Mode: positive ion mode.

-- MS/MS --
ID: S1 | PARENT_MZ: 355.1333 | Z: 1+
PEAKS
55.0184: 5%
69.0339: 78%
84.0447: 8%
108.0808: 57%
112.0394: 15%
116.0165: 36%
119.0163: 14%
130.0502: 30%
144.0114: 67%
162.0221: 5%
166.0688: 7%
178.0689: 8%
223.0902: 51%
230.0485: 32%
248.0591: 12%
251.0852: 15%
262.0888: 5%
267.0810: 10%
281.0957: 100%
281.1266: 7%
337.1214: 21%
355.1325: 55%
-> Likely formula C16H22N2O5S ([M+H]+, ion C16H23N2O5S+). Estimated probability 0.72. It comes off at 518 s.
Assigned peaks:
55.0184 = C3H3O+
69.0339 = C4H5O+
84.0447 = C4H6NO+
108.0808 = C7H10N+
112.0394 = C5H6NO2+
116.0165 = C4H6NOS+
119.0163 = C4H7O2S+
130.0502 = C5H8NO3+
144.0114 = C5H6NO2S+
162.0221 = C5H8NO3S+
166.0688 = C9H12NS+
178.0689 = C10H12NS+
223.0902 = C11H15N2OS+
230.0485 = C9H12NO4S+
248.0591 = C9H14NO5S+
251.0852 = C12H15N2O2S+
267.0810 = C12H15N2O3S+
281.0957 = C13H17N2O3S+
337.1214 = C16H21N2O4S+
355.1325 = C16H23N2O5S+ precursor

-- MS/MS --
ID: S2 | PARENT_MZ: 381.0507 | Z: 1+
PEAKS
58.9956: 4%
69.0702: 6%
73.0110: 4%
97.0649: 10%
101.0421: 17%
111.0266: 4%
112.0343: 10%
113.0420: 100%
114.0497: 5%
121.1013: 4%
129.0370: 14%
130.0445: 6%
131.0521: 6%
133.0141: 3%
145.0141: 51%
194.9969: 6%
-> Formula candidates: C14H13N4O7S+ (93% of fragment height). Fragments with one fitting formula: 97.0649 C6H9O+, 69.0702 C5H9+. It comes off at 690 s.

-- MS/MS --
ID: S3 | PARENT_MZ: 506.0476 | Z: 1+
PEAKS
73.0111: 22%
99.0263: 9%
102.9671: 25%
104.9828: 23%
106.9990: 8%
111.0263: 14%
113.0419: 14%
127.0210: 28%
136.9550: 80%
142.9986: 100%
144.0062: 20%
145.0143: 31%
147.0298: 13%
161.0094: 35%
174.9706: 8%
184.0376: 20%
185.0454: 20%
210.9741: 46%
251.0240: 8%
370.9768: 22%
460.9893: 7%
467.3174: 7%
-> Not annotated. It comes off at 697 s.

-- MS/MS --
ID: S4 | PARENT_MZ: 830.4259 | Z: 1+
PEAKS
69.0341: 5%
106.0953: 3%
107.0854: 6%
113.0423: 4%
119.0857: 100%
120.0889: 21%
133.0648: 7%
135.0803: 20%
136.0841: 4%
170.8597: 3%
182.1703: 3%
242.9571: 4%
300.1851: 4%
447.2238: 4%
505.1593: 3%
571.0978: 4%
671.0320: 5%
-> Fragments with one fitting formula: 135.0803 C9H11O+, 119.0857 C9H11+, 107.0854 C8H11+. It comes off at 672 s.

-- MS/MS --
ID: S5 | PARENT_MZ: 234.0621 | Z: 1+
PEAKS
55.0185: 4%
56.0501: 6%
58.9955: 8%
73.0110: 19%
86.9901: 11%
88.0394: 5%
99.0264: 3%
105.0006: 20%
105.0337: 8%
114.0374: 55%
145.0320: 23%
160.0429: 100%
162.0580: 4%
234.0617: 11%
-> Likely formula C9H15NO2S2 ([M+H]+, ion C9H16NO2S2+). Class: Carboxylic acids and derivatives. Estimated probability 0.82. It comes off at 541 s.
Assigned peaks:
56.0501 = C3H6N+
58.9955 = C2H3S+
73.0110 = C3H5S+
86.9901 = C3H3OS+
88.0394 = C3H6NO2+
105.0006 = C3H5O2S+
105.0337 = C7H5O+
114.0374 = C5H8NS+
145.0320 = C6H9O2S+
160.0429 = C6H10NO2S+
234.0617 = C9H16NO2S2+ precursor

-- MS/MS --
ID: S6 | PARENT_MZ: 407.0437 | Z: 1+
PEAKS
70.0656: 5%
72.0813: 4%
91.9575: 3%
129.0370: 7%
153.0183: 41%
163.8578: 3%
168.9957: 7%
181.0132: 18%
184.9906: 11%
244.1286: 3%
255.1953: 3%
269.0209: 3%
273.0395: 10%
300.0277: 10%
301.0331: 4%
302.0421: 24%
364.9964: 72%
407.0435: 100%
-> Precursor loses C3H6 to 364.9964. Fragments with one fitting formula: 72.0813 C4H10N+, 70.0656 C4H8N+. It comes off at 529 s.

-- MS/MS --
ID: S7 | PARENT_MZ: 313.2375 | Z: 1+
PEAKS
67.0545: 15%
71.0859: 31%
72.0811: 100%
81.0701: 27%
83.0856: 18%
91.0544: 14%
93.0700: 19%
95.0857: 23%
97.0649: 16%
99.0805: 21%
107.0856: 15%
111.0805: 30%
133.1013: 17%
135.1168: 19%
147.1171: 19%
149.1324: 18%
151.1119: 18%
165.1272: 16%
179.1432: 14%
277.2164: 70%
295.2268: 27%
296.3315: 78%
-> Ion formula C18H33O4+; adduct and structure open. Estimated probability 1.00. It comes off at 578 s.
Assigned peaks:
67.0545 = C5H7+
71.0859 = C5H11+
81.0701 = C6H9+
83.0856 = C6H11+
91.0544 = C7H7+
93.0700 = C7H9+
95.0857 = C7H11+
97.0649 = C6H9O+
99.0805 = C6H11O+
107.0856 = C8H11+
111.0805 = C7H11O+
133.1013 = C10H13+
135.1168 = C10H15+
147.1171 = C11H15+
149.1324 = C11H17+
151.1119 = C10H15O+
165.1272 = C11H17O+
179.1432 = C12H19O+
277.2164 = C18H29O2+
295.2268 = C18H31O3+

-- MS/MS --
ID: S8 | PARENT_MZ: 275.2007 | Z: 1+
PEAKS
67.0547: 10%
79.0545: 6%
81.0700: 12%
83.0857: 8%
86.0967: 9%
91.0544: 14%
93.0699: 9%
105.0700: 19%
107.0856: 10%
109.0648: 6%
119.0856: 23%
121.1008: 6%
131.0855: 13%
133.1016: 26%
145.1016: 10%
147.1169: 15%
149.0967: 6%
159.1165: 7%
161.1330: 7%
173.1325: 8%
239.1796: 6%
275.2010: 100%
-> Precursor loses 2 H2O to 239.1796. Fragments with one fitting formula: 173.1325 C13H17+, 161.1330 C12H17+, 149.0967 C10H13O+, 147.1169 C11H15+, 145.1016 C11H13+, 133.1016 C10H13+, 131.0855 C10H11+, 121.1008 C9H13+, 119.0856 C9H11+, 109.0648 C7H9O+, 107.0856 C8H11+, 105.0700 C8H9+, 93.0699 C7H9+, 91.0544 C7H7+, 86.0967 C5H12N+, 83.0857 C6H11+, 81.0700 C6H9+, 79.0545 C6H7+, 67.0547 C5H7+. Possible markers: 91.0544 (benzyl or tropylium), 86.0967 (leucine or isoleucine immonium). It comes off at 560 s.

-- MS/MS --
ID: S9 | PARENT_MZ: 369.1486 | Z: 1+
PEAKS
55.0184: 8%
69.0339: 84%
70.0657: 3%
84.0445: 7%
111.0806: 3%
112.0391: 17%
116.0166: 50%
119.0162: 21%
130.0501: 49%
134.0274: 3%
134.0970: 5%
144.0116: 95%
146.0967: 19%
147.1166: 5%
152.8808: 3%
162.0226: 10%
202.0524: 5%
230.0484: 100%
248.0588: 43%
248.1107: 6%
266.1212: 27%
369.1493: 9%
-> Formula candidates: C17H25N2O5S+ (98% of fragment height). If right, neutral C17H24N2O5S, [M+H]+. Assuming C17H25N2O5S+: peaks explained: 266.1212 C14H20NO2S+, 248.1107 C14H18NOS+, 248.0588 C9H14NO5S+, 230.0484 C9H12NO4S+, 162.0226 C5H8NO3S+, 147.1166 C11H15+, 146.0967 C10H12N+, 144.0116 C5H6NO2S+, 134.0970 C9H12N+, 130.0501 C5H8NO3+, 119.0162 C4H7O2S+, 116.0166 C4H6NOS+, 112.0391 C5H6NO2+, 84.0445 C4H6NO+, 69.0339 C4H5O+, 55.0184 C3H3O+. It comes off at 541 s.

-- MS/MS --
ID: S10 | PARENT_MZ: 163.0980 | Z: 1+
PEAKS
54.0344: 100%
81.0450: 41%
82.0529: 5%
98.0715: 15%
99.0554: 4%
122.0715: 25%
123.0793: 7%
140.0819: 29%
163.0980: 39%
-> Likely formula C8H10N4 ([M+H]+, ion C8H11N4+). Estimated probability 0.89. It comes off at 780 s.
Assigned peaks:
54.0344 = C3H4N+
81.0450 = C4H5N2+
98.0715 = C4H8N3+
122.0715 = C6H8N3+
163.0980 = C8H11N4+ precursor

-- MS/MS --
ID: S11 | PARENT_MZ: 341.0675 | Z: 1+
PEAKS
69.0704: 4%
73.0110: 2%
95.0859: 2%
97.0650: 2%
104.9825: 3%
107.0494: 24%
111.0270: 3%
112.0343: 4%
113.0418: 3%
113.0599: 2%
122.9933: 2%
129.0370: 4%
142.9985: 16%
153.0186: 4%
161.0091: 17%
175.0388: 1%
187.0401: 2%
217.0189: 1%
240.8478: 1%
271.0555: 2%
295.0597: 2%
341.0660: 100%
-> Fragments with one fitting formula: 113.0599 C6H9O2+, 107.0494 C7H7O+, 97.0650 C6H9O+, 95.0859 C7H11+, 69.0704 C5H9+. It comes off at 629 s.

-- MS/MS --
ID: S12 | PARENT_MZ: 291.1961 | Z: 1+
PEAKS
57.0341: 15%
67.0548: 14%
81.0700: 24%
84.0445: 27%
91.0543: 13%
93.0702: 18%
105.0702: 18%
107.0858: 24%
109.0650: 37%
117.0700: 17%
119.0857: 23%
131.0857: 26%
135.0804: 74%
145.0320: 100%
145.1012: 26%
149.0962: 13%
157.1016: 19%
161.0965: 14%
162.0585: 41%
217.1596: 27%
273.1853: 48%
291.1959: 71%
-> Tentative composition C18H27O3+. Estimated probability 0.89. It comes off at 616 s.
Assigned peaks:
57.0341 = C3H5O+
67.0548 = C5H7+
81.0700 = C6H9+
91.0543 = C7H7+
93.0702 = C7H9+
105.0702 = C8H9+
107.0858 = C8H11+
109.0650 = C7H9O+
117.0700 = C9H9+
119.0857 = C9H11+
131.0857 = C10H11+
135.0804 = C9H11O+
145.1012 = C11H13+
149.0962 = C10H13O+
157.1016 = C12H13+
161.0965 = C11H13O+
217.1596 = C15H21O+
273.1853 = C18H25O2+
291.1959 = C18H27O3+ precursor

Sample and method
Source: Bacteroides thetaiotaomicron
Mass spectrometer: Q Exactive
Study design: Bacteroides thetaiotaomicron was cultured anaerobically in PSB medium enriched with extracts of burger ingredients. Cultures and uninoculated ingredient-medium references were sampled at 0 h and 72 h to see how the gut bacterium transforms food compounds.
This injection: treatment: Onions extract; medium: PSB; extract: C18 SPE, methanol-water (1:1); method: C18 reverse phase, positive mode, Q Exactive; time: 72 h; strain: VPI-5482
Study: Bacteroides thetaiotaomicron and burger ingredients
